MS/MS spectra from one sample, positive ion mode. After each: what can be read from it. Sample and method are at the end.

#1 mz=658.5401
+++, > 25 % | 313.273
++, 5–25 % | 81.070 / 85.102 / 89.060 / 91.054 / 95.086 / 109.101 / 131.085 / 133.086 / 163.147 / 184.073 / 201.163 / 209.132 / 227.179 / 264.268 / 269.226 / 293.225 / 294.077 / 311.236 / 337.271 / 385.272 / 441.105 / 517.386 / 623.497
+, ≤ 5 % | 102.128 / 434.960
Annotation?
Ion formula C41H72NO5+; adduct and structure open. Retention 20.9 min. CE 25.

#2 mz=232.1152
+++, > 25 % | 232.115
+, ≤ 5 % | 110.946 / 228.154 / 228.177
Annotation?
Ion formula probably C8H19NNaO5+. Another ion of the same compound would help confirm this. Retention 20.9 min. CE 25.

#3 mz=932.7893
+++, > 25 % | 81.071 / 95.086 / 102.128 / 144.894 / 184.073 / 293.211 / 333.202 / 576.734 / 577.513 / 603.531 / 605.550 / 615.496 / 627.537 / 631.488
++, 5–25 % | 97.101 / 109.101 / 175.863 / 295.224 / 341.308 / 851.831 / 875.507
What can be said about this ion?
Fragments with one fitting formula: 109.101 C8H13+, 102.128 C6H16N+, 97.101 C7H13+, 95.086 C7H11+, 81.071 C6H9+. Retention 20.9 min. CE 25.

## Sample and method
Species: Mus musculus
Mass spectrometer: Thermo Q Exactive Plus Orbitrap
Sample metadata: genotype: wild type; method: positive mode, reversed phase C18; material: liver; treatment: 24 h fasting then N-acetylcysteine; time: 3 h NAC; chromatography: Reversed phase; ACQUITY UPLC CSH C18 (100 x 2.1mm,1.7um)
Project: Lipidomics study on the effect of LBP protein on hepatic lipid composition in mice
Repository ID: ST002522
